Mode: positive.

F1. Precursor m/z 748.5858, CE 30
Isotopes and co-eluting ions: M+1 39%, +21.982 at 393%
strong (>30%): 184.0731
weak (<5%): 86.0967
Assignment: Likely formula C41H82NO8P ([M+H]+, ion C41H83NO8P+). Class: Glycerophospholipids. Retention 861 s.
Annotated peaks: m/z 86.0967 C5H12N+; m/z 184.0731 C5H15NO4P+

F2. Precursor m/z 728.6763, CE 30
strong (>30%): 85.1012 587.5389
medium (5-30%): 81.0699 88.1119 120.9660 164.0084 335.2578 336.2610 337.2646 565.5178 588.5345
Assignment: Fragments with one fitting formula: 88.1119 C5H14N+, 85.1012 C6H13+, 81.0699 C6H9+. Tentative formulas, best first: C44H90NO6+, score 0.22. The spectrum may be mixed. Retention 869 s.

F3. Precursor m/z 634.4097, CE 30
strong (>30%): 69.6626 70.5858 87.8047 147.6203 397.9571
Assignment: Ion formula probably C32H61NO9P+. A better scan would help confirm this. Much of the strong signal is not assigned to this ion. Retention 859 s.

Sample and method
Species: Caenorhabditis elegans
Acquired on: Thermo Orbitrap ID-X Tribrid
Time: day 1 adult
Method: positive mode lipidomics, C18
Genotype: osm-8(dr170) mutant
Medium: NGM plates with OP50, 51 mM NaCl
Material: whole worms (day 1 adults)
Sample: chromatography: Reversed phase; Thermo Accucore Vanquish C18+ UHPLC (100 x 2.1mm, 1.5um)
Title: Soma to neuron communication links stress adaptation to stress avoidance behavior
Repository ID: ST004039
